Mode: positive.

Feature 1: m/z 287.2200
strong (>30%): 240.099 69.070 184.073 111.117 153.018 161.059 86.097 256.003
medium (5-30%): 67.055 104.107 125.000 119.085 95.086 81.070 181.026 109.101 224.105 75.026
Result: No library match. Formula: undetermined. Low-mass fragments fit 111.117 C8H15+, 86.097 C5H12N+, 69.070 C5H9+. It comes off at 9.1 min.

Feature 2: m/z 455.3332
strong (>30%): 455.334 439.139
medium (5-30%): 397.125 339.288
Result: Tentative composition C24H48NaO6+. This ion alone may not settle the call. Some main peaks are unassigned, so the spectrum may be mixed. It comes off at 8.9 min.

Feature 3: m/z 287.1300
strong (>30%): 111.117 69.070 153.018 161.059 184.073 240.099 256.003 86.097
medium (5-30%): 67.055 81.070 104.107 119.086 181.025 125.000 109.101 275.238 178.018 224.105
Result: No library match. Formula: undetermined. Low-mass fragments fit 111.117 C8H15+, 86.097 C5H12N+, 69.070 C5H9+. It comes off at 9.1 min.

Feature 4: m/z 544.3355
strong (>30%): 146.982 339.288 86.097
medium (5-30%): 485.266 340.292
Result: Main product ions: 146.982 C2H5NaO4P+, 86.097 C5H12N+. Probably LPC 18:1, C26H52NO7P, as [M+Na]+. (p = 0.88). It comes off at 9.3 min.

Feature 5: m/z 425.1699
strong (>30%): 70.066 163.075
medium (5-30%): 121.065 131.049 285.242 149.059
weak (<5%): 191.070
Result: Main product ions: 191.070 C11H11O3+, 163.075 C10H11O2+, 149.059 C9H9O2+, 131.049 C9H7O+, 121.065 C8H9O+, 70.066 C4H8N+. Tentative composition C23H25N2O6+. (p = 0.66). It comes off at 8.8 min.

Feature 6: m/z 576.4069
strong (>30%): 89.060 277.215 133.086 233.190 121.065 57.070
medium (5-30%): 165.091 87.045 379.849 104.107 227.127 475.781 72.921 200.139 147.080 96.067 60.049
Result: Peaks explained: 277.215 C18H29O2+, 89.060 C4H9O2+. [M+NH4]+ of C30H54O9; best candidate, uncertain: Anapoe-X-114, CC(C)(C)CC(C)(C)c1ccc(OCCOCCOCCOCCOCCOCCOCCOCCO)cc1. (p = 0.50). It comes off at 9.4 min.
Ranked candidates for C30H54O9 [M+NH4]+: Anapoe-X-114, CC(C)(C)CC(C)(C)c1ccc(OCCOCCOCCOCCOCCOCCOCCOCCO)cc1 0.50 | CCCCCCCCc1ccc(OCCOCCOCCOCCOCCOCCOCCOCCO)cc1 0.11 | none of these 0.39

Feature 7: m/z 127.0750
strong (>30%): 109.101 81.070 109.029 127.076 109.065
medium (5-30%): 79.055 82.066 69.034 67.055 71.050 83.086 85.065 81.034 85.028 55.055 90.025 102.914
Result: Likely formula C7H10O2 ([M+H]+, ion C7H11O2+). (p = 0.81). It comes off at 9.1 min.

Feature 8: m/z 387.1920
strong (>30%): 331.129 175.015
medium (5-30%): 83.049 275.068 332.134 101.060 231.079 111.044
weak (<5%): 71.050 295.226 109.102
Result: Fragments: 331.129 C17H19N2O5+, 83.049 C5H7O+. Tentative composition C21H27N2O5+. (p = 0.75). It comes off at 8.9 min.

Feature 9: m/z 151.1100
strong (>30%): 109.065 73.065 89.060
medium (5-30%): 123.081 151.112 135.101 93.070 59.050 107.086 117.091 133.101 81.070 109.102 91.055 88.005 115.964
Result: Fragment formulas: 123.081 C8H11O+, 109.065 C7H9O+, 93.070 C7H9+, 73.065 C4H9O+. Likely formula C10H14O ([M+H]+, ion C10H15O+). (p = 0.78). It comes off at 9.3 min.
Ranked candidates for C10H14O [M+H]+: 2-Methyl-5-(prop-1-en-2-yl)cyclohex-3-enone, C=C(C)C1C=CC(C)C(=O)C1 0.43 | 1s-(-)-Verbenone, CC1=CC(=O)C2CC1C2(C)C 0.09 | Carvone, C=C(C)C1CC=C(C)C(=O)C1 0.04 | none of these 0.44

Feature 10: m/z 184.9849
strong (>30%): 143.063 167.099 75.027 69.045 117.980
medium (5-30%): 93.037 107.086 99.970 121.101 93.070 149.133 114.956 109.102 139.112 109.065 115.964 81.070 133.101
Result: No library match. Formula: undetermined. It comes off at 8.9 min.

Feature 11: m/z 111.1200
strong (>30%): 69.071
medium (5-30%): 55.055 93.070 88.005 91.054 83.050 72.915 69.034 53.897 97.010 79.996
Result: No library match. Formula: undetermined. It comes off at 9.1 min.

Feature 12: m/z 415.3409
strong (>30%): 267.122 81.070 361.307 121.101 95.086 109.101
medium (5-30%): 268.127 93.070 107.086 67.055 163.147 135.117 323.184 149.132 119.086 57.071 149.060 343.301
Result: Fragment formulas: 121.101 C9H13+, 95.086 C7H11+, 81.070 C6H9+. Likely formula C24H46O5 ([M+H]+, ion C24H47O5+). (p = 0.80). It comes off at 8.9 min.

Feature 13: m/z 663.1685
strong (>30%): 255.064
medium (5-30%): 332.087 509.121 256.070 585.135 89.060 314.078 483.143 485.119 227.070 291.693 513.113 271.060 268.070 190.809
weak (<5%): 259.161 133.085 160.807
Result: Assigned ions: 509.121 C30H21O8+, 483.143 C29H23O7+, 271.060 C15H11O5+, 255.064 C15H11O4+, 227.070 C14H11O3+, 89.060 C4H9O2+. Tentative composition C34H31O14+. (p = 0.70). It comes off at 9.4 min.
Ranked candidates for C34H30O14 [M+H]+: Viriditoxin, COC(=O)CC1Cc2cc3c(-c4c(OC)cc(O)c5c(O)c6c(cc45)CC(CC(=O)OC)OC6=O)c(OC)cc(O)c3c(O)c2C(=O)O1 0.22 | none of these 0.78

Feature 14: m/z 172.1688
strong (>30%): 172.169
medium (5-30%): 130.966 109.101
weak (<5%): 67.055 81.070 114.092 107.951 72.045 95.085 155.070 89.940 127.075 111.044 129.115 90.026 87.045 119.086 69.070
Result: Fragment formulas: 109.101 C8H13+, 67.055 C5H7+. Tentative composition C10H22NO+. It comes off at 9.4 min.

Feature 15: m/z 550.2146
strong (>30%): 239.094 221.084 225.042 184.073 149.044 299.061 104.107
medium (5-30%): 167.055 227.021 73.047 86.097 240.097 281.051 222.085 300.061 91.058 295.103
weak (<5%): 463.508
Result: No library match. Formula: undetermined. Low-mass fragments fit 104.107 C5H14NO+, 86.097 C5H12N+. Often a marker: 104.107 (choline); isomers are possible. It comes off at 9.1 min.

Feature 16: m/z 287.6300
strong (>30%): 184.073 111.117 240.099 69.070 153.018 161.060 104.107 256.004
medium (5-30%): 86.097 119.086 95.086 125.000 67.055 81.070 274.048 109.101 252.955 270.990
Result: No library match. Formula: undetermined. Low-mass fragments fit 86.097 C5H12N+, 69.070 C5H9+, 67.055 C5H7+. It comes off at 9.1 min.

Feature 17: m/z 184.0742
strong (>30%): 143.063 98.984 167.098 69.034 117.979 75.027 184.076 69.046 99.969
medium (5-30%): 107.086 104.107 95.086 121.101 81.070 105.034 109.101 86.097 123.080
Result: The ion is C12H10NO+. May be an in-source fragment. Some main peaks are unassigned, so the spectrum may be mixed. It comes off at 8.8 min.

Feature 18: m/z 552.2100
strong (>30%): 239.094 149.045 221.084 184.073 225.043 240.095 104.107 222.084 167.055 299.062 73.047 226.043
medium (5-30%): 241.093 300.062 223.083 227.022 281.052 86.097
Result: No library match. Formula: undetermined. Low-mass fragments fit 104.107 C5H14NO+, 86.097 C5H12N+. Often a marker: 104.107 (choline); isomers are possible. It comes off at 9.5 min.

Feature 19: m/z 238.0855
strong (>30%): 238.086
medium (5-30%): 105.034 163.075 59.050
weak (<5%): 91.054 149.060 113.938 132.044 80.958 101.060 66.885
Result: Peaks explained: 149.060 C9H9O2+, 105.034 C7H5O+, 91.054 C7H7+. The ion is C15H12NO2+. It comes off at 8.8 min.

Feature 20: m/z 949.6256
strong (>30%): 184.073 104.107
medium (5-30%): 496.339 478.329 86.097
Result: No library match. Formula: undetermined. Low-mass fragments fit 104.107 C5H14NO+, 86.097 C5H12N+. Often a marker: 104.107 (choline); isomers are possible. It comes off at 9.3 min.

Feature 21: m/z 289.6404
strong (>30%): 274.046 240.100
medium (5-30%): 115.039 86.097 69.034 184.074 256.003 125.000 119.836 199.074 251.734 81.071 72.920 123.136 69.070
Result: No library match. Formula: undetermined. Low-mass fragments fit 86.097 C5H12N+, 81.071 C6H9+, 69.034 C4H5O+. It comes off at 9.4 min.

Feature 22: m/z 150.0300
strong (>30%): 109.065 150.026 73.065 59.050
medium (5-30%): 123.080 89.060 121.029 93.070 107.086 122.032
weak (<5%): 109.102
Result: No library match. Formula: undetermined. It comes off at 9.1 min.

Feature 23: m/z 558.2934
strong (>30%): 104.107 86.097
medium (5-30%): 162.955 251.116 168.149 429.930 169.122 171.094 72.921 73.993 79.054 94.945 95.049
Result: Tentative composition C26H50KNO7P+. This ion alone may not settle the call. (p = 0.54). It comes off at 9.2 min.

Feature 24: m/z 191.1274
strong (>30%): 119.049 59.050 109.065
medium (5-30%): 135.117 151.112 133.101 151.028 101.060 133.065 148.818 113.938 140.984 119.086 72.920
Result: Fragments: 109.065 C7H9O+, 101.060 C5H9O2+, 59.050 C3H7O+. Likely formula C9H18O4 ([M+H]+, ion C9H19O4+). Some main peaks are unassigned, so the spectrum may be mixed. It comes off at 9.5 min.

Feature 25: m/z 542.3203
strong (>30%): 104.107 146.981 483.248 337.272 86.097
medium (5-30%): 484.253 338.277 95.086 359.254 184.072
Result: Main product ions: 146.981 C2H5NaO4P+, 104.107 C5H14NO+. Likely formula C26H50NO7P ([M+Na]+, ion C26H50NNaO7P+). Class: Glycerophospholipids. (p = 0.96). It comes off at 9.2 min.

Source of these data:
Listed for the study as a whole: Bacteria, Fungi
Instrument: Q Exactive Plus
This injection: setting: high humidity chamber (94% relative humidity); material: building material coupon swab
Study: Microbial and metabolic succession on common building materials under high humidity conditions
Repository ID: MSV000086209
